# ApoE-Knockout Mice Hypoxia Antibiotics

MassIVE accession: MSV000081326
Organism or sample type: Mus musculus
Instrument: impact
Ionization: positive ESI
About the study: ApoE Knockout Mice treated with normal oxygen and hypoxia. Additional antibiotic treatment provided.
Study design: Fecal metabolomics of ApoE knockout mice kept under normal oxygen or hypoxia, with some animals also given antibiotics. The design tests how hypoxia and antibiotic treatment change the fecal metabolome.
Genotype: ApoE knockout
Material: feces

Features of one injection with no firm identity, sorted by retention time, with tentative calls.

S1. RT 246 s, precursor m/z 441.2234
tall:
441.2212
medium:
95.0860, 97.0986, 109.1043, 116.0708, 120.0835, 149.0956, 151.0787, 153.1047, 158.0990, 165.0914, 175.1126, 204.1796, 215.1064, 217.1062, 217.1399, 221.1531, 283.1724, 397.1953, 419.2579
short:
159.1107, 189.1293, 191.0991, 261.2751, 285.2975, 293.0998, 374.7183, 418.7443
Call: Fragments with one fitting formula: 116.0708 C5H10NO2+, 95.0860 C7H11+. Tentative formulas, best first: C22H37N2O3S2+ (77% of fragment height).

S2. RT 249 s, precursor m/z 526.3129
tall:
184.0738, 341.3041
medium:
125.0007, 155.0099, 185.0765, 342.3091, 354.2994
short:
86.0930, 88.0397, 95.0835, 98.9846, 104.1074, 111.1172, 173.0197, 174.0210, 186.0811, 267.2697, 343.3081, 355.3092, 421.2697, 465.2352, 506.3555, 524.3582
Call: A weak lead: LPS 18:0, C24H48NO9P, [M+H]+. Estimated probability 0.56.

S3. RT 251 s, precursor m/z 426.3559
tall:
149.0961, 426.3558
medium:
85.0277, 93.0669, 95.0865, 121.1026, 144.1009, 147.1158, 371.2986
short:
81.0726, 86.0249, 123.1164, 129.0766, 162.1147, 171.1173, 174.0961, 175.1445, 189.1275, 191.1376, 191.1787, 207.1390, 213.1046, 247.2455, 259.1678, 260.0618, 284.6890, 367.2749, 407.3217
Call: Tentative composition C25H48NO4+. Estimated probability 0.54.

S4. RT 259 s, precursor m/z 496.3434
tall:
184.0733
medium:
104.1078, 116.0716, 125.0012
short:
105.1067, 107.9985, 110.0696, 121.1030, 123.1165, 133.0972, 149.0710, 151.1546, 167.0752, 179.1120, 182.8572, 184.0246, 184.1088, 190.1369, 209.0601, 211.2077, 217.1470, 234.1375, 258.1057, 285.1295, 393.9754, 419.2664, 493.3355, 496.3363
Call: Fragments with one fitting formula: 116.0716 C5H10NO2+, 104.1078 C5H14NO+. Often a marker: 104.1078 (choline); isomers are possible.

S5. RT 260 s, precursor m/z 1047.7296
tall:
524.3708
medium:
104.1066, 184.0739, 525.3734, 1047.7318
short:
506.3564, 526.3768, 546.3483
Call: Ion formula C52H109N2O14P2+; adduct and structure open. Much of the strong signal is not assigned to this ion.

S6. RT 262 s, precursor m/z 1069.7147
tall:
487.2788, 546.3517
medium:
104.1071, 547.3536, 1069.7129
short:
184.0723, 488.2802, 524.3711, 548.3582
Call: Ion formula C52H108N2NaO14P2+; adduct and structure open. Much of the strong signal is not assigned to this ion.

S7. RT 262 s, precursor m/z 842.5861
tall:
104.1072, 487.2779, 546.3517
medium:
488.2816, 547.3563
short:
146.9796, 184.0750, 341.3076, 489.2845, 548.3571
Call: Tentative composition C46H85NO10P+. A better scan would help confirm this. Estimated probability 0.76.

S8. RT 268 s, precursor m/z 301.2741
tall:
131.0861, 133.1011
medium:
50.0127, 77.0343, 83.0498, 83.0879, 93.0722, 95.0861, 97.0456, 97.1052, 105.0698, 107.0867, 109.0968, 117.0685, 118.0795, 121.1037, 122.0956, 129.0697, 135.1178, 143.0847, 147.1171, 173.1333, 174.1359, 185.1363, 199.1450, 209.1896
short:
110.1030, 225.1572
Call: Tentative composition C18H37O3+. A better scan would help confirm this.

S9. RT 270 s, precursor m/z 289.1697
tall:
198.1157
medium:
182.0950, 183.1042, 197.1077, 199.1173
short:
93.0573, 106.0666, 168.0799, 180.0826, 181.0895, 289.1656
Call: Fragments: 197.1077 C13H13N2+, 168.0799 C12H10N+. Tentatively DTPD, Cc1ccccc1Nc1ccc(Nc2ccccc2C)cc1 (C20H20N2, [M+H]+). Class: Benzene and substituted derivatives. Estimated probability 0.68.
Ranked candidates for C20H20N2 [M+H]+: DTPD, Cc1ccccc1Nc1ccc(Nc2ccccc2C)cc1, p=0.68; 1-N,4-N-bis(4-methylphenyl)benzene-1,4-diamine, Cc1ccc(Nc2ccc(Nc3ccc(C)cc3)cc2)cc1, p=0.08; 1-N,4-N-bis(3-methylphenyl)benzene-1,4-diamine, Cc1cccc(Nc2ccc(Nc3cccc(C)c3)cc2)c1, p=0.03; none of these, p=0.21

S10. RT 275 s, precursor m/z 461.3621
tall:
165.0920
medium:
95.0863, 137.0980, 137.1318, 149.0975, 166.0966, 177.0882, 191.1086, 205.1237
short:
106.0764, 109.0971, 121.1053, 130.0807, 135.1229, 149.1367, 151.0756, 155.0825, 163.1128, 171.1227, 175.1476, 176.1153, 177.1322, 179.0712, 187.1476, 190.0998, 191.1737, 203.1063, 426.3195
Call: Peaks explained: 205.1237 C13H17O2+, 165.0920 C10H13O2+, 137.1318 C10H17+. Ion C29H49O4+, likely [M+H]+ of C29H48O4; structure open. Class: Prenol lipids. Estimated probability 0.75.
Ranked candidates: 13'-carboxy-alpha-tocopherol, Cc1c(C)c2c(c(C)c1O)CCC(C)(CCCC(C)CCCC(C)CCCC(C)C(=O)O)O2 as [M+H]+, p=0.40; Cc1c(C)c2c(c(C)c1O)CCC(C)(CCCC(C)CCCC(C)(O)CCC(O)C(C)(C)O)O2 as [M+H-H2O]+, p=0.07; none of these, p=0.53

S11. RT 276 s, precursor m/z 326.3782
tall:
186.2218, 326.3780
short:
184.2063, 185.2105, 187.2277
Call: Tentatively Didecyl-dimethylammonium, CCCCCCCCCC[N+](C)(C)CCCCCCCCCC or a related isomer (C22H48N, [M]+). A better scan would help confirm this. Estimated probability 0.54.
Ranked candidates for C22H48N [M]+: Didecyl-dimethylammonium, CCCCCCCCCC[N+](C)(C)CCCCCCCCCC, p=0.54; none of these, p=0.46

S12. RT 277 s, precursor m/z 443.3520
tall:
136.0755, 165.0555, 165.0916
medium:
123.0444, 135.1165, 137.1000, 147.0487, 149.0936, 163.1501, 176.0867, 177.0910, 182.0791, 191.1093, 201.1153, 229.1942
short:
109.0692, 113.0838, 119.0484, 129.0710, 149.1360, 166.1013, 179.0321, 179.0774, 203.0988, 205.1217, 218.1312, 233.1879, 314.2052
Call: Peaks explained: 165.0916 C10H13O2+, 165.0555 C9H9O3+. Tentative composition C29H47O3+. Estimated probability 0.88.

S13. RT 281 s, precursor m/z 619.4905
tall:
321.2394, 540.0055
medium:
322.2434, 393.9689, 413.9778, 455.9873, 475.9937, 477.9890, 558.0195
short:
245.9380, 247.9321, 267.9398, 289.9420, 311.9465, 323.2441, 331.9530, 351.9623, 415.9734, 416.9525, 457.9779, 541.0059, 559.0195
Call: Ion formula C36H68NaO6+; adduct and structure open. Much of the strong signal is not assigned to this ion.

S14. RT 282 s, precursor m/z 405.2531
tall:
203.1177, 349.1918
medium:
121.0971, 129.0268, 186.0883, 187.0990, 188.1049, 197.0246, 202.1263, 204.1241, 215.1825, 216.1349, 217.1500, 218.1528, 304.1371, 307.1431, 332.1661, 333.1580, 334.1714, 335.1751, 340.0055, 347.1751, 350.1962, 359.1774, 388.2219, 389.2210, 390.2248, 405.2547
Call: Mass differences fit C4H8 to 349.1918. Assigned ions: 389.2210 C25H29N2O2+, 349.1918 C22H25N2O2+, 333.1580 C21H21N2O2+, 332.1661 C22H22NO2+, 307.1431 C19H19N2O2+, 203.1177 C12H15N2O+. Tentative composition C26H33N2O2+. Estimated probability 0.54.

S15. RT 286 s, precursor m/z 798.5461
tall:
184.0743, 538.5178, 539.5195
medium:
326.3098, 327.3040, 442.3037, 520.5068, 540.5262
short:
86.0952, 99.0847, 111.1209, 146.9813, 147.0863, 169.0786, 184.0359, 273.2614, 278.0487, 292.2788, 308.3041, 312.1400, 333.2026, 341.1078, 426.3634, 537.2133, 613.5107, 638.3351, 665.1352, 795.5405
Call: A weak lead: PI-Cer 34:0;O3, C40H80NO12P, [M+H]+. A better scan would help confirm this. Estimated probability 0.60.

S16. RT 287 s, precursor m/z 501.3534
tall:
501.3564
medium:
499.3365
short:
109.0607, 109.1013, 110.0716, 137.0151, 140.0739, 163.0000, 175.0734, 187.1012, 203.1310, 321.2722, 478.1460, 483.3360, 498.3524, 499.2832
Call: Tentative composition C29H50NaO5+. This ion alone may not settle the call.

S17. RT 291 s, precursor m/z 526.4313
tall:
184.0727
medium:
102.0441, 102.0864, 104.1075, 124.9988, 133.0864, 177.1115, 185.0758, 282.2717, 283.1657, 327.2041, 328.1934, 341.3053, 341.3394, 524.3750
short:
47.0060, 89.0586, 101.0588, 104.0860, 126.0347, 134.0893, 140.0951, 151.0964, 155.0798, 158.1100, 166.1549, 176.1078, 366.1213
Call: Fragments with one fitting formula: 104.1075 C5H14NO+. Often a marker: 104.1075 (choline); isomers are possible.

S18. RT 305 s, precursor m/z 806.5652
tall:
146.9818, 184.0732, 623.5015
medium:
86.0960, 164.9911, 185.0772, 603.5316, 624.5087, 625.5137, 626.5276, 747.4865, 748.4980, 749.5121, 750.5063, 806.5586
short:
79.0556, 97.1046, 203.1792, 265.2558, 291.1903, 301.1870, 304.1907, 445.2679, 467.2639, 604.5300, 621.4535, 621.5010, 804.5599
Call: Mass differences fit C4H8 to 750.5063. Peaks explained: 750.5063 C42H73NO8P+, 749.5121 C43H74O8P+, 184.0732 C5H15NO4P+, 86.0960 C5H12N+. Ion C46H81NO8P+, likely [M+H]+ of C46H80NO8P; structure open. Estimated probability 0.88.

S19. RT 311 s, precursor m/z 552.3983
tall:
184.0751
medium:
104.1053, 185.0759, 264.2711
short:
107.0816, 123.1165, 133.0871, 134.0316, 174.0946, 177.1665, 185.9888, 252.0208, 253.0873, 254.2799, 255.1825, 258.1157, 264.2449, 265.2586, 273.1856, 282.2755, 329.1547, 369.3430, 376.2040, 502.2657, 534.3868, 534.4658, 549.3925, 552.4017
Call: Fragments: 273.1856 C18H25O2+, 184.0751 C12H10NO+, 123.1165 C9H15+. A weak lead: LPC 20:0, C28H58NO7P, [M+H]+. Estimated probability 0.59.
